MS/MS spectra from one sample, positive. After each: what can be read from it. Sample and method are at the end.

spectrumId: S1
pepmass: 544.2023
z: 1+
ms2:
  137.0960: 56  # C9H13O+
  153.0547: 58  # C8H9O3+
  161.0961: 128  # C11H13O+
  165.0910: 142  # C10H13O2+
  181.0495: 1000  # C9H9O4+
  182.0526: 41
  185.0808: 189  # C9H13O4+
  199.0600: 76  # C9H11O5+
  207.1017: 93  # C12H15O3+
  325.0913: 61  # C15H17O8+
ID: [M+NH4]+ of C24H30O13; a weak lead is COc1cc(C(=O)OCC2OC(Oc3cc(OC)c(OC)c(OC)c3)C(O)C(O)C2O)cc(OC)c1O or something close to it. Observed at 3.5 min.
Possible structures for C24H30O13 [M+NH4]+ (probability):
  COc1cc(C(=O)OCC2OC(Oc3cc(OC)c(OC)c(OC)c3)C(O)C(O)C2O)cc(OC)c1O (38%)
  not listed (62%)

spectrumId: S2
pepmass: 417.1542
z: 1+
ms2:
  99.0440: 69  # C5H7O2+
  167.0704: 1000  # C9H11O3+
  173.0600: 198  # C11H9O2+
  181.0495: 311  # C9H9O4+
  183.1017: 54  # C10H15O3+
  191.0702: 66  # C11H11O3+
  205.0860: 53  # C12H13O3+
  233.0816: 81  # C13H13O4+ loss of C9H12O4
  387.1434: 145  # C21H23O7+ loss of CH2O
  417.1511: 198  # C22H25O8+ (precursor)
ID: Ion C22H25O8+, likely [M+H]+ of C22H24O8; structure open. Observed at 3.5 min.
Possible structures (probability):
  COc1cc(C2OCC3C(c4cc(OC)c5c(c4)OCO5)OCC23)cc(OC)c1O as [M+H]+ (7%)
  COc1cc(C2OCC3C(c4cc(OC)c(O)c(OC)c4)OCC23)cc(C=O)c1O as [M+H]+ (4%)
  Ciwujiatone, COc1cc(C(=O)C2COC(c3cc(OC)c(O)c(OC)c3)C2CO)cc(OC)c1O as [M+H-H2O]+ (4%)
  1-Acetoxypinoresinol, COc1cc(C2OCC3(OC(C)=O)C(c4ccc(O)c(OC)c4)OCC23)ccc1O as [M+H]+ (4%)
  not listed (81%)

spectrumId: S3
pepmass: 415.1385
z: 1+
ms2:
  73.0287: 167  # C3H5O2+
  89.0597: 204  # C4H9O2+
  107.0492: 307  # C7H7O+
  133.0863: 116  # C6H13O3+
  167.0704: 1000  # C9H11O3+
  181.0496: 521  # C9H9O4+
  201.0547: 169  # C12H9O3+
  209.1168: 155  # C12H17O3+
  233.0810: 254  # C13H13O4+ loss of C9H10O4
  387.1438: 204  # C21H23O7+ loss of CO
ID: Ion C22H23O8+, likely [M+H]+ of C22H22O8; structure open. Observed at 3.6 min.
Possible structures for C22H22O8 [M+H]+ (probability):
  COc1cc(C=C(C=O)C(C=O)=Cc2cc(OC)c(O)c(OC)c2)cc(OC)c1O (35%)
  not listed (65%)

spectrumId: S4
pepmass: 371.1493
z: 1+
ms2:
  107.0492: 97  # C7H7O+
  161.0601: 123  # C10H9O2+
  167.0704: 1000  # C9H11O3+
  175.0754: 240  # C11H11O2+ loss of C10H12O4
  187.0754: 343  # C12H11O2+ loss of C9H12O4
  199.0758: 99  # C13H11O2+ loss of C8H12O4
  281.1169: 132  # C18H17O3+ loss of C3H6O3
  309.1117: 116  # C19H17O4+ loss of C2H6O2
  321.1117: 80  # C20H17O4+ loss of CH6O2
  341.1386: 97  # C20H21O5+ loss of CH2O
ID: Tentative composition C21H23O6+. Observed at 3.6 min.
Possible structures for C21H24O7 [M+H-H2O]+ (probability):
  Simulanol, COc1cc(C2Oc3c(OC)cc(C=CCO)cc3C2CO)cc(OC)c1O (20%)
  not listed (80%)

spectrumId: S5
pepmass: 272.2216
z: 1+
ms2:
  81.0702: 130  # C6H9+ loss of C9H21NO3
  83.0495: 161  # C5H7O+ loss of C10H23NO2
  95.0854: 184  # C7H11+ loss of C8H19NO3
  99.0439: 141  # C5H7O2+ loss of C10H23NO
  109.1013: 132  # C8H13+ loss of C7H17NO3
  127.0754: 1000  # C7H11O2+ loss of C8H19NO
  153.0913: 114
  169.0862: 258
  191.1066: 127
  209.1541: 161  # C13H21O2+ loss of C2H9NO
ID: Ion C15H30NO3+, likely [M+NH4]+ of C15H26O3; structure open. Observed at 3.6 min.

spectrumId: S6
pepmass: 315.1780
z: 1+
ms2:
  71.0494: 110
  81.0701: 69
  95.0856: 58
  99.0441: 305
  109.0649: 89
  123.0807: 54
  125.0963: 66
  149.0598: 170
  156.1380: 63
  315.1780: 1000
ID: Small ions: 125.0963 C8H13O+, 123.0807 C8H11O+, 95.0856 C7H11+, 81.0701 C6H9+, 71.0494 C4H7O+. Observed at 3.7 min.

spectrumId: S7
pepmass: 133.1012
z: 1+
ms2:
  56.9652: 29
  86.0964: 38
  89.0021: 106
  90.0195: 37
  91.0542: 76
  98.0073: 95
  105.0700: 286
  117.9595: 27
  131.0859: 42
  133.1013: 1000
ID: Neutral losses: C2H4 to 105.0700, C3H6 to 91.0542. Small ions: 131.0859 C10H11+, 105.0700 C8H9+, 91.0542 C7H7+. Often a marker: 91.0542 (benzyl or tropylium); isomers are possible. Observed at 3.7 min.

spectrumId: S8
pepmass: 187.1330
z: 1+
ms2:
  55.0547: 295  # C4H7+ loss of C6H12O3
  67.0546: 247  # C5H7+ loss of C5H12O3
  71.0494: 301  # C4H7O+ loss of C6H12O2
  81.0701: 739  # C6H9+ loss of C4H10O3
  83.0857: 313  # C6H11+ loss of C4H8O3
  105.0336: 270
  123.1169: 1000  # C9H15+ loss of CH2O2 + H2O
  127.0754: 217  # C7H11O2+ loss of C3H8O
  133.1011: 314  # C10H13+ loss of 3 H2O
  143.0726: 259
ID: Ion C10H19O3+, likely [M+H]+ of C10H18O3; structure open. Observed at 3.7 min.
Possible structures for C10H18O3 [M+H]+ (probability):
  Epomediol, CC1(C)OC2(C)C(O)CC1CC2O (8%)
  Cyclobutyrol, CCC(C(=O)O)C1(O)CCCCC1 (3%)
  not listed (89%)

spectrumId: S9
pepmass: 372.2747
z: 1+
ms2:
  99.0441: 905  # C5H7O2+
  107.0857: 487  # C8H11+
  125.0964: 457  # C8H13O+
  135.0805: 448  # C9H11O+
  137.0596: 453  # C8H9O2+
  143.1072: 460  # C8H15O2+
  147.1166: 479  # C11H15+
  273.1851: 440  # C18H25O2+ loss of C2H13NO3
  285.1111: 462
  291.1953: 1000  # C18H27O3+ loss of C2H11NO2
ID: Tentative composition C20H38NO5+. A better scan would help confirm this. Observed at 3.7 min.

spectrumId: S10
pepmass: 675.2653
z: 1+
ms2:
  81.0337: 46  # C5H5O+
  87.0443: 50  # C4H7O2+
  89.0598: 215  # C4H9O2+
  125.0601: 49  # C7H9O2+
  133.0860: 119  # C6H13O3+
  137.0596: 112  # C8H9O2+
  151.0392: 1000  # C8H7O3+
  169.0495: 124  # C8H9O4+
  295.0810: 53  # C14H15O7+
  313.0913: 72  # C14H17O8+
ID: [M+H]+ of C34H42O14; a weak lead is COc1cc(CC(CO)C(CO)Cc2ccc(OC3OC(COC(=O)c4ccc(O)c(OC)c4)C(O)C(O)C3O)c(OC)c2)ccc1O or something close to it. Observed at 3.8 min.
Possible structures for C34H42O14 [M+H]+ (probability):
  COc1cc(CC(CO)C(CO)Cc2ccc(OC3OC(COC(=O)c4ccc(O)c(OC)c4)C(O)C(O)C3O)c(OC)c2)ccc1O (41%)
  not listed (59%)

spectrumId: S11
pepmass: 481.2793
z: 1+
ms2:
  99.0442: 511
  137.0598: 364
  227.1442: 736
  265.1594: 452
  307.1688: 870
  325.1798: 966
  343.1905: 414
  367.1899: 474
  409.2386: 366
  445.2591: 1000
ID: Neutral losses: 2 H2O to 445.2591. Observed at 3.8 min.

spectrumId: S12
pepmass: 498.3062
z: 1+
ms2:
  99.0441: 191  # C5H7O2+
  227.1433: 245  # C16H19O+
  307.1685: 220
  325.1796: 338
  343.1904: 201
  367.1900: 169  # C23H27O4+ loss of C3H17NO4
  398.3424: 195
  399.3441: 424
  427.2477: 248  # C26H35O5+ loss of H9NO3
  445.2594: 1000  # C26H37O6+ loss of 2 H2O + NH3
ID: Tentative composition C26H44NO8+. Observed at 3.8 min.

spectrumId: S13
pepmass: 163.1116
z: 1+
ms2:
  93.0699: 431  # C7H9+ loss of C4H6O
  105.0336: 287  # C7H5O+ loss of C4H10
  107.0855: 395  # C8H11+ loss of C3H4O
  116.9661: 365
  119.0492: 561  # C8H7O+ loss of C3H8
  135.1167: 334  # C10H15+ loss of CO
  139.9821: 764
  140.0297: 559
  145.1012: 635  # C11H13+ loss of H2O
  163.1117: 1000  # C11H15O+ (precursor)
ID: Ion formula C11H15O+; adduct and structure open. Observed at 3.9 min.

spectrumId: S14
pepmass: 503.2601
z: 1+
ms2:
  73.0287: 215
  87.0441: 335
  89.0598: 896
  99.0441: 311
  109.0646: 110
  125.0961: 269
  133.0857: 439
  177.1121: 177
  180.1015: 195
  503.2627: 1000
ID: Small ions: 89.0598 C4H9O2+, 87.0441 C4H7O2+, 73.0287 C3H5O2+. Often a marker: 89.0598 (polyethylene glycol unit); isomers are possible. Ranked ion formulas (unconfirmed): C23H39N2O10+ (score 0.28, explains 100%). Observed at 3.9 min.

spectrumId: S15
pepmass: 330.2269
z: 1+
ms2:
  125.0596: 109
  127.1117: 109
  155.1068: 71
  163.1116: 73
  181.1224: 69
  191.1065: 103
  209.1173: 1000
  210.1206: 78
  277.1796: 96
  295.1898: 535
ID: Ion C17H32NO5+, likely [M+NH4]+ of C17H28O5; structure open. Much of the strong signal is not assigned to this ion. Observed at 3.9 min.

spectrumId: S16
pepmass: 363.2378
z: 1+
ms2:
  55.0547: 331  # C4H7+
  83.0856: 871  # C6H11+
  97.1012: 470  # C7H13+
  107.0856: 194  # C8H11+
  111.0804: 437  # C7H11O+
  125.0961: 547  # C8H13O+
  129.0909: 361  # C7H13O2+
  203.1275: 374  # C10H19O4+ loss of C8H16O3
  217.1436: 1000  # C11H21O4+ loss of C7H14O3
  345.2276: 548  # C18H33O6+ loss of H2O
ID: Tentative composition C18H35O7+. Observed at 3.9 min.

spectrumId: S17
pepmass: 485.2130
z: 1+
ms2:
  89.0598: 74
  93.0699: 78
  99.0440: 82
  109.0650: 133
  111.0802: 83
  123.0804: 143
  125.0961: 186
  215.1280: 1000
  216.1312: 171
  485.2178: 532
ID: Small ions: 109.0650 C7H9O+, 93.0699 C7H9+, 89.0598 C4H9O2+. Observed at 4.0 min.

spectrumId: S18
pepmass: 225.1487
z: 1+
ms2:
  84.9598: 508
  99.0440: 327  # C5H7O2+ loss of C8H14O
  107.0857: 322  # C8H11+ loss of C5H10O3
  109.0650: 290  # C7H9O+ loss of C6H12O2
  112.9997: 382
  121.1011: 299  # C9H13+ loss of C4H8O3
  143.9969: 312
  149.0959: 300  # C10H13O+ loss of C3H8O2
  162.0074: 1000
  207.1380: 442  # C13H19O2+ loss of H2O
ID: Ion C13H21O3+, likely [M+H]+ of C13H20O3; structure open. Observed at 4.0 min.

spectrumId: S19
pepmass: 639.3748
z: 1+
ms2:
  83.0856: 110  # C6H11+
  180.1018: 125  # C10H14NO2+
  184.0732: 195  # C9H12O4+•
  231.1134: 112  # C13H15N2O2+
  301.1544: 335  # C17H21N2O3+
  343.1659: 382  # C19H23N2O4+
  344.1731: 913  # C19H24N2O4+•
  468.2494: 1000  # C26H34N3O5+ loss of C9H17NO2
  469.2530: 172
  593.3333: 685  # C33H45N4O6+ loss of C2H6O
ID: Tentative composition C35H51N4O7+. Class: Tetrapyrroles and derivatives. Observed at 4.0 min.

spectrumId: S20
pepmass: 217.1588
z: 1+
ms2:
  71.0494: 370  # C4H7O+ loss of C11H14
  107.0854: 936  # C8H11+ loss of C7H10O
  145.1011: 450  # C11H13+ loss of C4H8O
  147.1167: 490  # C11H15+ loss of C4H6O
  155.0717: 443
  159.1169: 537  # C12H15+ loss of C3H6O
  164.0778: 575
  176.9716: 1000
  194.9819: 416
  217.1599: 674  # C15H21O+ (precursor)
ID: Ion formula C15H21O+; adduct and structure open. Observed at 4.0 min.

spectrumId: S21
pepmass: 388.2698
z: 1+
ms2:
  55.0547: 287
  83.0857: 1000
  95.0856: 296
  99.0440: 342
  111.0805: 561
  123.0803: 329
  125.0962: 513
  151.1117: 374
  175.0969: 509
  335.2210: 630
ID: Ranked ion formulas (unconfirmed): C20H38NO6+ (score 0.79, explains 100%). If C20H38NO6+: assigned ions: 335.2210 C20H31O4+, 175.0969 C8H15O4+, 151.1117 C10H15O+, 125.0962 C8H13O+, 123.0803 C8H11O+, 111.0805 C7H11O+, 99.0440 C5H7O2+, 95.0856 C7H11+, 83.0857 C6H11+, 55.0547 C4H7+. Observed at 4.0 min.

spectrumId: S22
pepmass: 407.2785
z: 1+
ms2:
  95.0490: 341  # C6H7O+
  95.0855: 214  # C7H11+
  105.0699: 320  # C8H9+
  107.0855: 434  # C8H11+
  119.0855: 224  # C9H11+
  125.0957: 214  # C8H13O+
  131.0856: 1000  # C10H11+
  132.0888: 216
  149.0963: 935  # C10H13O+
  150.0999: 227
ID: Ion C24H39O5+, likely [M+H]+ of C24H38O5; structure open. Observed at 4.1 min.
Possible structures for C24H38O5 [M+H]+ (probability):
  3-alpha-7-beta-12-keto, CC(CCC(=O)O)C1CCC2C3C(O)CC4CC(O)CCC4(C)C3CC(=O)C12C (13%)
  not listed (87%)

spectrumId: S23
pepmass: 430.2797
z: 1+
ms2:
  95.0854: 510  # C7H11+
  97.1012: 429  # C7H13+
  99.0441: 492  # C5H7O2+
  123.0804: 478  # C8H11O+
  125.0961: 1000  # C8H13O+
  139.0751: 522  # C8H11O2+
  167.1068: 418  # C10H15O2+
  189.1120: 470  # C9H17O4+
  209.1168: 566  # C12H17O3+
  377.2321: 494  # C22H33O5+ loss of 2 H2O + NH3
ID: Ion C22H40NO7+, likely [M+NH4]+ of C22H36O7; structure open. Observed at 4.1 min.

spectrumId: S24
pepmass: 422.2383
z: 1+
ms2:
  83.0856: 387  # C6H11+
  125.0961: 487  # C8H13O+
  143.0703: 491  # C7H11O3+
  189.1121: 520  # C9H17O4+
  213.1120: 638  # C11H17O4+
  217.1071: 604  # C10H17O5+
  227.1278: 926  # C12H19O4+ loss of C7H17NO5
  231.1226: 464  # C11H19O5+ loss of C8H17NO4
  245.1381: 1000  # C12H21O5+ loss of C7H15NO4
  387.2015: 753  # C19H31O8+ loss of H2O + NH3
ID: Tentative composition C19H36NO9+. Observed at 4.1 min.

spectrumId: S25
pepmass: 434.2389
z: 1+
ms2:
  83.0856: 236  # C6H11+
  97.1010: 198  # C7H13+
  123.0802: 368  # C8H11O+
  125.0963: 250  # C8H13O+
  175.0974: 230  # C8H15O4+
  189.1114: 217  # C9H17O4+
  213.1120: 1000  # C11H17O4+
  227.1278: 448  # C12H19O4+
  245.1382: 296  # C12H21O5+ loss of C8H15NO4
  399.2009: 529  # C20H31O8+ loss of H2O + NH3
ID: Tentative composition C20H36NO9+. Observed at 4.1 min.

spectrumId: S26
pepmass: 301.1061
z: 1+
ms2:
  105.0337: 94  # C7H5O+ loss of C10H12O4
  125.0961: 83
  149.0599: 128  # C9H9O2+ loss of C8H8O3
  177.0547: 87  # C10H9O3+ loss of C7H8O2
  241.0860: 129  # C15H13O3+ loss of C2H4O2
  243.0609: 243
  261.1095: 1000
  269.0806: 832  # C16H13O4+ loss of CH4O
  273.1114: 258  # C16H17O4+ loss of CO
  301.1065: 197  # C17H17O5+ (precursor)
ID: Tentative composition C17H17O5+. A better scan would help confirm this. Observed at 4.1 min.

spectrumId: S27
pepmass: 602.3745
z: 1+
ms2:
  87.0442: 105  # C4H7O2+
  89.0599: 696  # C4H9O2+
  95.0856: 89  # C7H11+
  107.0860: 121  # C8H11+
  109.1011: 105  # C8H13+
  133.0856: 442  # C6H13O3+
  137.0598: 213  # C8H9O2+
  151.0389: 301  # C8H7O3+
  191.0705: 412  # C11H11O3+
  215.1281: 1000  # C11H19O4+
ID: Tentative composition C27H56NO13+. Observed at 4.1 min.

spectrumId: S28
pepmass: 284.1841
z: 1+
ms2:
  81.0700: 239  # C6H9+
  93.0697: 336  # C7H9+ loss of C8H17NO4
  95.0856: 265  # C7H11+ loss of C8H15NO4
  99.0440: 341  # C5H7O2+ loss of C10H19NO2
  105.0334: 542  # C7H5O+ loss of C8H21NO3
  109.1011: 267  # C8H13+ loss of C7H13NO4
  119.0855: 226  # C9H11+ loss of C6H15NO4
  127.1117: 310  # C8H15O+ loss of C7H11NO3
  163.0755: 1000
  249.1481: 262  # C15H21O3+ loss of H2O + NH3
ID: Tentative composition C15H26NO4+. Observed at 4.1 min.

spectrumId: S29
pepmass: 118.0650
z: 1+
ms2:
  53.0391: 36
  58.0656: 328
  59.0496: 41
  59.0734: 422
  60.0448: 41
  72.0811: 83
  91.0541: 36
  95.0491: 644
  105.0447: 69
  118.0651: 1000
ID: Ion formula C8H8N+; adduct and structure open. Observed at 4.1 min.

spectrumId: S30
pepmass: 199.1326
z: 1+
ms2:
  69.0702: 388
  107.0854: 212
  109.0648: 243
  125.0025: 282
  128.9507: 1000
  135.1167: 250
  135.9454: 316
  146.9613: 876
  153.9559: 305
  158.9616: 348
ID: Tentative composition C11H19O3+. Much of the strong signal is not assigned to this ion. Observed at 4.2 min.

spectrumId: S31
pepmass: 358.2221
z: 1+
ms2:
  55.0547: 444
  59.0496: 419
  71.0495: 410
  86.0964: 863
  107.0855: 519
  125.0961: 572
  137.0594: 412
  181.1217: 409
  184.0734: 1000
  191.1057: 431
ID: Small ions: 107.0855 C8H11+, 86.0964 C5H12N+, 71.0495 C4H7O+, 59.0496 C3H7O+, 55.0547 C4H7+. Observed at 4.2 min.

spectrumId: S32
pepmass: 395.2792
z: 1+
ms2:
  93.0701: 340  # C7H9+
  95.0855: 383  # C7H11+
  99.0441: 455  # C5H7O2+
  107.0855: 499  # C8H11+
  123.0806: 400  # C8H11O+
  125.0961: 1000  # C8H13O+
  127.1117: 531  # C8H15O+
  153.0911: 409  # C9H13O2+
  155.1068: 554  # C9H15O2+
  217.1435: 685  # C11H21O4+ loss of C12H18O
ID: Ion C23H39O5+, likely [M+H]+ of C23H38O5; structure open. A better scan would help confirm this. Observed at 4.2 min.

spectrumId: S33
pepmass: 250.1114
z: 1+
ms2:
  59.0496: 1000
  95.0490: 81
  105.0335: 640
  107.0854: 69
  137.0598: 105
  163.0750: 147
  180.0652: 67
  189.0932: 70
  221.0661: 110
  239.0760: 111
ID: Tentative composition C11H16N5S+. A better scan would help confirm this. Much of the strong signal is not assigned to this ion. Observed at 4.3 min.

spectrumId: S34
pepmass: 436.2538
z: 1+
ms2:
  83.0842: 401
  97.0997: 285
  125.0961: 500  # C8H13O+
  175.0965: 624  # C8H15O4+
  189.1121: 598  # C9H17O4+
  213.1121: 673  # C11H17O4+
  227.1279: 884  # C12H19O4+
  231.1227: 1000  # C11H19O5+
  245.1381: 939  # C12H21O5+ loss of C8H17NO4
  401.2169: 566  # C20H33O8+ loss of H2O + NH3
ID: Tentative composition C20H38NO9+. Observed at 4.3 min.

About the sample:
Sample origin: Homo sapiens
Mass spectrometer: Q Exactive
Preparation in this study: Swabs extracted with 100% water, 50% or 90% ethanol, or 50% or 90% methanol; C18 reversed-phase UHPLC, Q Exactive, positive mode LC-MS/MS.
Dose: 1 mg feces
Method: C18 RP-UHPLC Q Exactive positive
Material: feces
Study: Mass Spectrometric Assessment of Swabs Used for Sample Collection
Keywords: Swab, metabolomics, GNPS, feces
Accession: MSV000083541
